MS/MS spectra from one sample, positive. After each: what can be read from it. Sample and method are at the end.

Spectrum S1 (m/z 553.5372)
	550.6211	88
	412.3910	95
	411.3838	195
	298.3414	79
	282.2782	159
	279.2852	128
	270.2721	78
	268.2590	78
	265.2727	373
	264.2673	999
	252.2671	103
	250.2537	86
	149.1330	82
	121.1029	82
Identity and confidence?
A weak lead: Cer 35:1;O2, C35H69NO3, [M+H]+. What was isolated is the M+1 isotope of that ion. RT = 566 s

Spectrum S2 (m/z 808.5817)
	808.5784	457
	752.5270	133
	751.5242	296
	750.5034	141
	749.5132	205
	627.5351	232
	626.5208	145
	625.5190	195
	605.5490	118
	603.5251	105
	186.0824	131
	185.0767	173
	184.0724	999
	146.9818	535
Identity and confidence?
Likely the lipid PC 38:5 (C46H82NO8P, [M+H]+). RT = 577 s.
Peak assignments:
  808.5784 C46H83NO8P+ (precursor)
  751.5242 C43H76O8P+
  750.5034 C42H73NO8P+
  749.5132 C43H74O8P+
  627.5351 C41H71O4+
  626.5208 C37H73NO4P+
  605.5490 C39H73O4+

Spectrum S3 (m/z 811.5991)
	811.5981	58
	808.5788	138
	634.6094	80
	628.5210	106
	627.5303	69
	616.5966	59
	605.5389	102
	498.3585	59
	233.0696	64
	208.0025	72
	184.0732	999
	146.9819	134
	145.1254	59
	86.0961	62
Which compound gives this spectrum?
Best ion formula, uncertain: C45H84N2O8P+. RT = 630 s.
Peak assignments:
  811.5981 C45H84N2O8P+ (precursor)
  634.6094 C41H80NO3+
  86.0961 C5H12N+

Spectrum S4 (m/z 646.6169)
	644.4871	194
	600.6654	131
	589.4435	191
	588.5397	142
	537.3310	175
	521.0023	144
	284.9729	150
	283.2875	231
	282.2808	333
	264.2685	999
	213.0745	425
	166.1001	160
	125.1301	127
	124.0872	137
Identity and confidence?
Best ion formula, uncertain: C42H80NO3+. A better scan would help confirm this. Some main peaks are unassigned, so the spectrum may be mixed. RT = 670 s

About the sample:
Source given for the study: Homo sapiens
Mass spectrometer: maXis
Preparation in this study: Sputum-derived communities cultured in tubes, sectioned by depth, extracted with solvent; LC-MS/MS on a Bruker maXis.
Treatment: tobramycin
Material: sputum culture section
Dataset: 3D WinCF Tubes
Tags: cystic fibrosis
MassIVE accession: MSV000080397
